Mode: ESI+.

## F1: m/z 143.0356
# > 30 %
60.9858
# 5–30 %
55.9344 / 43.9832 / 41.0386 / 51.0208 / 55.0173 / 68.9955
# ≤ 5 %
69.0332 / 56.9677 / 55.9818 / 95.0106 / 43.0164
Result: By mass alone: 41.0386 C3H5+. RT = 1.1 min

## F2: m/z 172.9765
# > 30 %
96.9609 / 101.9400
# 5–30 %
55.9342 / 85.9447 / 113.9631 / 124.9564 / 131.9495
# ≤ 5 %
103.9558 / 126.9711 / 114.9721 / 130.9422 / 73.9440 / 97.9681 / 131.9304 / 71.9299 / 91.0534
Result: Reads as inorganic or metal-containing ion. RT = 1.1 min

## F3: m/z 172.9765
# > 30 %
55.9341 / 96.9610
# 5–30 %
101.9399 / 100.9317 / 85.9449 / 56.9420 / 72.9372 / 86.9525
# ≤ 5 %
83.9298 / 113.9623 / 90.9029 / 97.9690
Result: Reads as inorganic or metal-containing ion. RT = 1.1 min

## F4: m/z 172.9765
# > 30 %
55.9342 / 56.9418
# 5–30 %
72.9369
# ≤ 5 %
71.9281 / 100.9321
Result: Reads as inorganic or metal-containing ion. RT = 1.1 min

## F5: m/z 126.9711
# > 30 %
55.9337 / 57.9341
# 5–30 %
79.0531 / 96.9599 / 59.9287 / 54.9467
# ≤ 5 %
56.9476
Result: Reads as inorganic or metal-containing ion. RT = 1.1 min

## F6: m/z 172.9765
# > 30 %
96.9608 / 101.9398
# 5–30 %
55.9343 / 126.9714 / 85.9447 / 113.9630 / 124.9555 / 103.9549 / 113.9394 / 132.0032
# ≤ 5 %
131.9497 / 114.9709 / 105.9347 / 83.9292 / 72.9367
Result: Reads as inorganic or metal-containing ion. RT = 1.1 min

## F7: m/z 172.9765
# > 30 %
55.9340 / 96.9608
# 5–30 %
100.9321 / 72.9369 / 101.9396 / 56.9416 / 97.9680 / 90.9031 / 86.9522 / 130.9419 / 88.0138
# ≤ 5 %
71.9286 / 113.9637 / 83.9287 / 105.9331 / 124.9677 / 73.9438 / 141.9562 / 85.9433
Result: Reads as inorganic or metal-containing ion. RT = 1.1 min

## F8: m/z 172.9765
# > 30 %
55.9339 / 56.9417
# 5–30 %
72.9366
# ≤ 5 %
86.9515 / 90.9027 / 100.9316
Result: Reads as inorganic or metal-containing ion. RT = 1.1 min

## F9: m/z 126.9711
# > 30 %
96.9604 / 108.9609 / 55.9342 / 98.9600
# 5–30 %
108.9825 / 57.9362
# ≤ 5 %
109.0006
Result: Reads as inorganic or metal-containing ion. RT = 1.1 min

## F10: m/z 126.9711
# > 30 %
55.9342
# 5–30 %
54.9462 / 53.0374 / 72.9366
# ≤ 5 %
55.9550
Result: Ion formula probably C3H5Cl2O+. A better scan would help confirm this. Some main peaks are unassigned, so the spectrum may be mixed. RT = 1.1 min

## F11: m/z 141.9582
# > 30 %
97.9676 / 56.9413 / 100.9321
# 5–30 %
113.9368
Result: Reads as inorganic or metal-containing ion. RT = 1.2 min

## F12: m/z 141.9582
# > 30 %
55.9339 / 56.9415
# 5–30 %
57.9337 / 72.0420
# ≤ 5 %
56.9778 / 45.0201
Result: Reads as inorganic or metal-containing ion. RT = 1.2 min

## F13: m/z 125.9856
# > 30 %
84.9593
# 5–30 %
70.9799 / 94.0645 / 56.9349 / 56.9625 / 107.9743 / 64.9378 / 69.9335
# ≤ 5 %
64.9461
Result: Reads as inorganic or metal-containing ion. RT = 1.2 min

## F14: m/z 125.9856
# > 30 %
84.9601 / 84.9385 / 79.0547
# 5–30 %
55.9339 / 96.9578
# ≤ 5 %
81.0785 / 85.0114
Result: Reads as inorganic or metal-containing ion. RT = 1.2 min

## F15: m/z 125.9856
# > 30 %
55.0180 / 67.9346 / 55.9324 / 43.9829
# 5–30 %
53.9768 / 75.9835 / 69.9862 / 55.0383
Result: Reads as inorganic or metal-containing ion. RT = 1.2 min

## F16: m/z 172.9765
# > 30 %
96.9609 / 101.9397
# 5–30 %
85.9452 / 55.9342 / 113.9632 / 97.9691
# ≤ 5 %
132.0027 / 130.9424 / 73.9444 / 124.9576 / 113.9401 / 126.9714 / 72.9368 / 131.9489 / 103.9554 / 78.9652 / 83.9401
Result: Reads as inorganic or metal-containing ion. RT = 1.2 min

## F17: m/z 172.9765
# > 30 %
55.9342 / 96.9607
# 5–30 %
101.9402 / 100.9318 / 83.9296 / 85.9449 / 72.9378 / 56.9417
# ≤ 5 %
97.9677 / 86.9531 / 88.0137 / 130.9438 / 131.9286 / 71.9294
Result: Reads as inorganic or metal-containing ion. RT = 1.2 min

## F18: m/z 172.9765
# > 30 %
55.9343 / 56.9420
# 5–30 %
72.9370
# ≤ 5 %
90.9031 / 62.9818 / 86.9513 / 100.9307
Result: Reads as inorganic or metal-containing ion. RT = 1.2 min

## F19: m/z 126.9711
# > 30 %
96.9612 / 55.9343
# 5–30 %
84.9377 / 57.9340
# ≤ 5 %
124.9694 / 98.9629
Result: Reads as inorganic or metal-containing ion. RT = 1.2 min

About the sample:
Species: Aspergillus section Flavi
MS platform: Agilent Quadrupole Time-of-Flight LC/MS
Preparation in this study: Three-point inoculation on CYA, 7 days at 25 C in the dark; plugs extracted with isopropanol:ethyl acetate (1:3) with 1% formic acid, sonicated, dried, redissolved in methanol; Agilent QTOF LC-MS/MS, positive ESI.
Extract: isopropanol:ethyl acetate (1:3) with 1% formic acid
Time: 7 days
Medium: Czapek yeast agar (CYA)
Material: agar culture plugs
Data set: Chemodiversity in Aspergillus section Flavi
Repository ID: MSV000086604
